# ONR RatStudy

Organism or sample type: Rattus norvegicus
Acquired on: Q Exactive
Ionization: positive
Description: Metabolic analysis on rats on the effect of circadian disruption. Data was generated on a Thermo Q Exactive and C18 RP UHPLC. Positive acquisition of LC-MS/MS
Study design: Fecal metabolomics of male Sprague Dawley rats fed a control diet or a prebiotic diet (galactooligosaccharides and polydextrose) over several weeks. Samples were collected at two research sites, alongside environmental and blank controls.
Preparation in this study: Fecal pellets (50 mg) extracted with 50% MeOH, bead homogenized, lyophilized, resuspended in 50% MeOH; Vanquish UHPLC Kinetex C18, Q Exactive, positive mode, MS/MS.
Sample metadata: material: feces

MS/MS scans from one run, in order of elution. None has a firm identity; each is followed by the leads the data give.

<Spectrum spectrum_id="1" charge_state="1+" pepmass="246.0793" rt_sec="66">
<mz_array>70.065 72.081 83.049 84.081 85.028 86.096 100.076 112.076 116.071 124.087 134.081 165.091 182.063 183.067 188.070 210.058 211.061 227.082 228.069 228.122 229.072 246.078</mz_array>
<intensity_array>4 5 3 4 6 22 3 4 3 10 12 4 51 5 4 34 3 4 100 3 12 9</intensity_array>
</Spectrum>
Tentative composition C10H16NO4S+.
Annotated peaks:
70.065: C4H8N+
72.081: C4H10N+
85.028: C4H5O2+
86.096: C5H12N+
134.081: C5H12NO3+
165.091: C10H13O2+ (loss of H3NO2S)
182.063: C9H12NOS+ (loss of CH2O2 + H2O)
210.058: C10H12NO2S+ (loss of 2 H2O)
228.069: C10H14NO3S+ (loss of H2O)
246.078: C10H16NO4S+ (precursor)

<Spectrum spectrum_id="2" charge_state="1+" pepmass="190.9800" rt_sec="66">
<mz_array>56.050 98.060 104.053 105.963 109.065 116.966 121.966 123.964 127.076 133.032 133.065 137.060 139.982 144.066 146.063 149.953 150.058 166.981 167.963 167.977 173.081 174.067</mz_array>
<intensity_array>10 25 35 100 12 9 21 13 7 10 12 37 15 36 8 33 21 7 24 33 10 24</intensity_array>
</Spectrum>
Likely inorganic or metal-containing ion. This scan alone may not settle the call.

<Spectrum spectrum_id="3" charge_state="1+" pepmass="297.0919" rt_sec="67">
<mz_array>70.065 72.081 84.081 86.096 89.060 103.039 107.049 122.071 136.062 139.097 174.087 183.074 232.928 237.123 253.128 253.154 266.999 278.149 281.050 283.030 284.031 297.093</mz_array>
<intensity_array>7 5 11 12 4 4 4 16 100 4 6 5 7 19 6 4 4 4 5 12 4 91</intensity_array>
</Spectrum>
Small ions: 86.096 C5H12N+, 84.081 C5H10N+, 72.081 C4H10N+, 70.065 C4H8N+.

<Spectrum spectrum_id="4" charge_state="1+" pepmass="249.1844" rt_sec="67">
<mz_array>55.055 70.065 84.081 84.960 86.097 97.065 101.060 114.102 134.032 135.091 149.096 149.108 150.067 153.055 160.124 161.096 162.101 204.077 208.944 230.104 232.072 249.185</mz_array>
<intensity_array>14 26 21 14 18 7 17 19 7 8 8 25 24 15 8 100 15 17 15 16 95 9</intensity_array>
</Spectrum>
Small ions: 86.097 C5H12N+, 84.081 C5H10N+, 70.065 C4H8N+, 55.055 C4H7+. Possible markers: 86.097 (leucine or isoleucine immonium), 84.081 (lysine or pipecolate immonium), 70.065 (proline immonium).

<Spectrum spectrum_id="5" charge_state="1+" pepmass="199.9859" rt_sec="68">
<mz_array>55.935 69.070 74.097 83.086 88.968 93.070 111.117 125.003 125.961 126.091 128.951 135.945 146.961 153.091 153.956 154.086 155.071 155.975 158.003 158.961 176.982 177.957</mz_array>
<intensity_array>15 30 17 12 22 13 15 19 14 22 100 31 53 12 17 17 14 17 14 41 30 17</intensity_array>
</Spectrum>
Probably not a sample metabolite as such: iron adduct ion, FeC3H9N2O3Na+. This scan alone may not settle the call.

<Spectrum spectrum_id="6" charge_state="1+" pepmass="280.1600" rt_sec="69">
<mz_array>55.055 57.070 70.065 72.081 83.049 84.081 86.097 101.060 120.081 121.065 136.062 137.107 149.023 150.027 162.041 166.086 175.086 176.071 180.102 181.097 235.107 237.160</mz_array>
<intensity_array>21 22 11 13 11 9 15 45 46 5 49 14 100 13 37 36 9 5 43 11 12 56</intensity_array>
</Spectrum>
Small ions: 137.107 C8H13N2+, 72.081 C4H10N+, 70.065 C4H8N+, 57.070 C4H9+, 55.055 C4H7+.

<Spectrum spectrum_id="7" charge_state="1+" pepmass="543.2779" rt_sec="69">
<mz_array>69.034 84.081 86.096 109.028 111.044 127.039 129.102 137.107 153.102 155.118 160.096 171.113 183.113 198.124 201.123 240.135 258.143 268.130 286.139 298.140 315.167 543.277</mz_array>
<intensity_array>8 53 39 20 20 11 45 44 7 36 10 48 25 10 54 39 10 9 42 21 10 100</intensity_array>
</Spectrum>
Small ions: 137.107 C8H13N2+, 86.096 C5H12N+, 84.081 C5H10N+. Possible markers: 86.096 (leucine or isoleucine immonium), 84.081 (lysine or pipecolate immonium).

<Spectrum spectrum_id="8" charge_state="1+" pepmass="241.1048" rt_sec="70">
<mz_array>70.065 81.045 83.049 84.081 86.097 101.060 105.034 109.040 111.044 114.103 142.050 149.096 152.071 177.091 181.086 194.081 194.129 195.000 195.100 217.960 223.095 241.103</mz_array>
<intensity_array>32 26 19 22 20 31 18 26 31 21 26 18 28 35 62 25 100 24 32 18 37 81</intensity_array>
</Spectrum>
Neutral losses: H2O to 223.095, CH2O2 to 195.100. Small ions: 86.097 C5H12N+, 84.081 C5H10N+, 81.045 C4H5N2+, 70.065 C4H8N+. Possible markers: 86.097 (leucine or isoleucine immonium), 84.081 (lysine or pipecolate immonium), 70.065 (proline immonium).

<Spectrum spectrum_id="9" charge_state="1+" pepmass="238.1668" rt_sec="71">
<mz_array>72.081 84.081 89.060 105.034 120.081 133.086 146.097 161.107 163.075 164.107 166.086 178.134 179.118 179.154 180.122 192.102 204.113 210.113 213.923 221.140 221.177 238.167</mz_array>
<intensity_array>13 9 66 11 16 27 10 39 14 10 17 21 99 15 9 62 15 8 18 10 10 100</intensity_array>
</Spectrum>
Tentative composition C10H24NO5+. This spectrum alone may not be enough to confirm it.

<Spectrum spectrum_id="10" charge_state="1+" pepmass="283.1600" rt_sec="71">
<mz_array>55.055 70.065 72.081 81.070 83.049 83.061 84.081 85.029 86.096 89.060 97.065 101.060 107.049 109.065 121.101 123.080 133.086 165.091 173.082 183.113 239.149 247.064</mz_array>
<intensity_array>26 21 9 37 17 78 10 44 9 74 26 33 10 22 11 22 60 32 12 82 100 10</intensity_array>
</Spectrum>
Small ions: 86.096 C5H12N+, 84.081 C5H10N+, 83.061 C4H7N2+, 81.070 C6H9+, 72.081 C4H10N+, 70.065 C4H8N+, 55.055 C4H7+. Possible markers: 70.065 (proline immonium).

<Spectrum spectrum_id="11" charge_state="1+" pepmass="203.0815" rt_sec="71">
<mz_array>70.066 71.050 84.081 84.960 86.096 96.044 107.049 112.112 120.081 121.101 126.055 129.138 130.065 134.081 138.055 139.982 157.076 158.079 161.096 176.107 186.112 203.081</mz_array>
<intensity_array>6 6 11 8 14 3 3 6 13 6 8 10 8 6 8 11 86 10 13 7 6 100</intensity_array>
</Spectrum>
Ion C11H11N2O2+, likely [M+H]+ of C11H10N2O2; structure open.
Annotated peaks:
71.050: C4H7O+
107.049: C7H7O+ (loss of C4H4N2O)
120.081: C8H10N+ (loss of C3HNO2)
126.055: C6H8NO2+ (loss of C5H3N)
130.065: C9H8N+ (loss of C2H3NO2)
138.055: C7H8NO2+ (loss of C4H3N)
157.076: C10H9N2+ (loss of CH2O2)
203.081: C11H11N2O2+ (precursor)

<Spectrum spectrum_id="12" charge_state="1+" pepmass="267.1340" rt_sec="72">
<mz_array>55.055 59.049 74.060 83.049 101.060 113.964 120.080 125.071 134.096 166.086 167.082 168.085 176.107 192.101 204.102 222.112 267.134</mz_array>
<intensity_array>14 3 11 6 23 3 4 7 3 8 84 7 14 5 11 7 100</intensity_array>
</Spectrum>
Tentative composition C13H19N2O4+.
Annotated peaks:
55.055: C4H7+
74.060: C3H8NO+
83.049: C5H7O+
101.060: C5H9O2+
120.080: C8H10N+
125.071: C6H9N2O+
166.086: C9H12NO2+
167.082: C8H11N2O2+
176.107: C11H14NO+ (loss of C2H5NO3)
192.101: C11H14NO2+ (loss of C2H5NO2)
204.102: C12H14NO2+ (loss of CH5NO2)
222.112: C12H16NO3+ (loss of CH3NO)
267.134: C13H19N2O4+ (precursor)

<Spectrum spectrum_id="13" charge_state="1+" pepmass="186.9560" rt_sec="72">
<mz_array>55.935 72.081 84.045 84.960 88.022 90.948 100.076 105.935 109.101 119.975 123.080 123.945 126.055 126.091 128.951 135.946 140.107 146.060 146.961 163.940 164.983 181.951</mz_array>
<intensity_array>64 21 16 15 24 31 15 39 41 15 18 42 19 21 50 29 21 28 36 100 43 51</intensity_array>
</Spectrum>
Likely inorganic or metal-containing ion.

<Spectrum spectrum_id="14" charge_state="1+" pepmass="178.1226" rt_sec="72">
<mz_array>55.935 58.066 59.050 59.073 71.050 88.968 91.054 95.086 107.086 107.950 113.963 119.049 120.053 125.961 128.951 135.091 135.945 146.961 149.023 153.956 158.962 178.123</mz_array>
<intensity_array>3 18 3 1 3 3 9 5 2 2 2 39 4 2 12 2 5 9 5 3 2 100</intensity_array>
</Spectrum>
[M]+ of C11H16NO; best candidate, uncertain: trimethyl(phenacyl)azanium, C[N+](C)(C)CC(=O)c1ccccc1.
Annotated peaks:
58.066: C3H8N+
59.050: C3H7O+
71.050: C4H7O+
91.054: C7H7+ (loss of C4H9NO)
95.086: C7H11+ (loss of C4H5NO)
119.049: C8H7O+ (loss of C3H9N)
178.123: C11H16NO+ (precursor)
Chance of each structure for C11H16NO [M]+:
trimethyl(phenacyl)azanium, C[N+](C)(C)CC(=O)c1ccccc1 (61%)
other (39%)

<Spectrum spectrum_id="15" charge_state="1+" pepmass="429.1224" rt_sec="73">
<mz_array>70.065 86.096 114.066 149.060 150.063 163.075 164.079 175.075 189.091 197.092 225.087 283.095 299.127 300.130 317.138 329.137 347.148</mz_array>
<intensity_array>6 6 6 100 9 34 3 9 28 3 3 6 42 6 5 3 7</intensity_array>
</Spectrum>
Small ions: 86.096 C5H12N+, 70.065 C4H8N+. Formula candidates: C20H21N4O5S+ (100% of fragment height).
